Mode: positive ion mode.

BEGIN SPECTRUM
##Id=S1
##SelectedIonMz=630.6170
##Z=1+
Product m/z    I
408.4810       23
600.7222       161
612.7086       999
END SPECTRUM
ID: Likely inorganic or metal-containing ion. Estimated probability 0.80. Retention time: 24.4 min.

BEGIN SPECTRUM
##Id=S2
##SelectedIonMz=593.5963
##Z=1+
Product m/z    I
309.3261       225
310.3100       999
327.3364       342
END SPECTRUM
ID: [M+H]+ of C38H76N2O2; probably CCCCCCCCCCCCCCCCCC(=O)NCCNC(=O)CCCCCCCCCCCCCCCCC or a near isomer. Likely class: Fatty Acyls. Estimated probability 0.75. Retention time: 24.0 min.
Annotated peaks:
- 309.3261 C20H41N2+
- 310.3100 C20H40NO+
- 327.3364 C20H43N2O+
Possible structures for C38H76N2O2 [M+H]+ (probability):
- 0.75 CCCCCCCCCCCCCCCCCC(=O)NCCNC(=O)CCCCCCCCCCCCCCCCC
- 0.25 something else

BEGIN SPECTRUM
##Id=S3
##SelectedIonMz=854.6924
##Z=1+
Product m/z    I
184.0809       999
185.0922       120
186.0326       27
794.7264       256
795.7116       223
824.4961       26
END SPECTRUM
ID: Tentative composition C50H95NO7P+. What was isolated is the M+2 isotope of that ion. Retention time: 24.0 min.

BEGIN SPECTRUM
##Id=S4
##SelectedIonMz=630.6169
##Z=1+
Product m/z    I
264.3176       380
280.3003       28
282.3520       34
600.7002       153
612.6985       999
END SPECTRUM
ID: Tentative composition C42H80NO2+. This scan alone may not settle the call. Much of the strong signal is not assigned to this ion. Retention time: 24.6 min.

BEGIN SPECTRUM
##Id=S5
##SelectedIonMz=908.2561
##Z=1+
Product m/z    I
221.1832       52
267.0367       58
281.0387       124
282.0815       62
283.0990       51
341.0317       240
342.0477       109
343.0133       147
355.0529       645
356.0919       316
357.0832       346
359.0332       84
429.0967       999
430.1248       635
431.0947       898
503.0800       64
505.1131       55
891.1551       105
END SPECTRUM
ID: Likely siloxane background ion. This scan alone may not settle the call. Estimated probability 0.93. Retention time: 24.2 min.

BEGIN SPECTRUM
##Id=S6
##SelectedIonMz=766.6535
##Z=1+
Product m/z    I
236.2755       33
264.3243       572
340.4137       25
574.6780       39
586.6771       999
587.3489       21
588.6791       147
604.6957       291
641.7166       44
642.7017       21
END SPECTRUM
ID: The ion is C46H88NO7+. This scan alone may not settle the call. Much of the strong signal is not assigned to this ion. Retention time: 23.6 min.

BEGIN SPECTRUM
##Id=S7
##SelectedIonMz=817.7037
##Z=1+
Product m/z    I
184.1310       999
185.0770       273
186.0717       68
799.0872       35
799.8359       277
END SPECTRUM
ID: Tentative composition C47H96N2O6P+. What was isolated is the M+2 isotope of that ion. Retention time: 24.2 min.

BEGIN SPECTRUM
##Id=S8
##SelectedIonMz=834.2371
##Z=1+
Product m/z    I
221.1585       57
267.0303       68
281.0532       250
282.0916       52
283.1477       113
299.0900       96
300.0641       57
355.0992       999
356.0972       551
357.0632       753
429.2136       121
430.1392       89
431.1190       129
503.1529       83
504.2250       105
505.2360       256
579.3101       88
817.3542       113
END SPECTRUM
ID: Likely siloxane background ion. This scan alone may not settle the call. Estimated probability 0.93. Retention time: 23.7 min.

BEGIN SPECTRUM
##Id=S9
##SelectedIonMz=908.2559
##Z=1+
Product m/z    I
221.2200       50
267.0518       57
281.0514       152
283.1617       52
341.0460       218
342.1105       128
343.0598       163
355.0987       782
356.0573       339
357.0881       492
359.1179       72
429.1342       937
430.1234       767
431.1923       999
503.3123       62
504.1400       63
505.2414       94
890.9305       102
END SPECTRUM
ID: Likely siloxane background ion. This scan alone may not settle the call. Estimated probability 0.93. Retention time: 24.3 min.

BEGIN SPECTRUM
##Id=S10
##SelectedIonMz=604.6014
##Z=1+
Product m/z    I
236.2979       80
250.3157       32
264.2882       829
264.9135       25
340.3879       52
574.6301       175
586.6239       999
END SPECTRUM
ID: Likely inorganic or metal-containing ion. Estimated probability 0.80. Retention time: 24.5 min.

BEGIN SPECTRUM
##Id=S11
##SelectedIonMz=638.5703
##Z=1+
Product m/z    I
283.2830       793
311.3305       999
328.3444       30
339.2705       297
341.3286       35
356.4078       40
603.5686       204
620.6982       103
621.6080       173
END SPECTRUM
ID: C39H76NO5+; most likely C39H72O5 as [M+NH4]+. No structure assigned. Retention time: 23.5 min.

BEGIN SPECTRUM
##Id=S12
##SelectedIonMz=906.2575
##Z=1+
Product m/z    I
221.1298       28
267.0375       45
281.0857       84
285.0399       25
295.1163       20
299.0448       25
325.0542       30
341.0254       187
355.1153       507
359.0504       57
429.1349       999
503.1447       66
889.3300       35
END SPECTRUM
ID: Likely siloxane background ion. This scan alone may not settle the call. Estimated probability 0.93. Retention time: 24.2 min.

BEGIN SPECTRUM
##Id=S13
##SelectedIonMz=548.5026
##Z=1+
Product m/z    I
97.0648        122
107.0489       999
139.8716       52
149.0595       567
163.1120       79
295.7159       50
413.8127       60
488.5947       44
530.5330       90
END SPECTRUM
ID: [M+NH4]+ of C35H62O3; probably Irganox 1076, CCCCCCCCCCCCCCCCCCOC(=O)CCc1cc(C(C)(C)C)c(O)c(C(C)(C)C)c1 or a near isomer. Likely class: Fatty Acyls. Estimated probability 0.77. Retention time: 23.5 min.
Annotated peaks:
- 97.0648 C6H9O+
- 107.0489 C7H7O+
- 149.0595 C9H9O2+
- 163.1120 C11H15O+
Possible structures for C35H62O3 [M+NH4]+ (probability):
- 0.39 Irganox 1076, CCCCCCCCCCCCCCCCCCOC(=O)CCc1cc(C(C)(C)C)c(O)c(C(C)(C)C)c1
- 0.13 docosyl 3-(3-tert-butyl-4-hydroxyphenyl)propanoate, CCCCCCCCCCCCCCCCCCCCCCOC(=O)CCc1ccc(O)c(C(C)(C)C)c1
- 0.07 hexacosyl 3-(4-hydroxyphenyl)propanoate, CCCCCCCCCCCCCCCCCCCCCCCCCCOC(=O)CCc1ccc(O)cc1
- 0.04 CCCCCCCCCCCCCCC(CCC)OC(=O)CCc1cc(C(C)(C)C)c(O)c(C(C)(C)C)c1
- 0.04 CCCCCCCCCCCC(CCCCCC)OC(=O)CCc1cc(C(C)(C)C)c(O)c(C(C)(C)C)c1
- 0.33 something else

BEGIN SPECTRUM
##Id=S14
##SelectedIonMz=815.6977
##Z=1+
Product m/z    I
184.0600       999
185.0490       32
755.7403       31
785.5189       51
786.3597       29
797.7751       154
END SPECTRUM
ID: The ion is C47H96N2O6P+. This scan alone may not settle the call. Retention time: 23.7 min.

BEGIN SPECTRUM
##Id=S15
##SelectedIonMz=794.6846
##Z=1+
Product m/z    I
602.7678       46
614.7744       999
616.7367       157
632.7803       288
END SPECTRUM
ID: The ion is C48H92NO7+. This scan alone may not settle the call. Much of the strong signal is not assigned to this ion. Retention time: 24.5 min.

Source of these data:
Source: Homo sapiens
Instrument: LTQ Velos ETD
Clinical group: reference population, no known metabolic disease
Method: LC-MS/MS lipidomics positive mode
Material: blood plasma
Dataset: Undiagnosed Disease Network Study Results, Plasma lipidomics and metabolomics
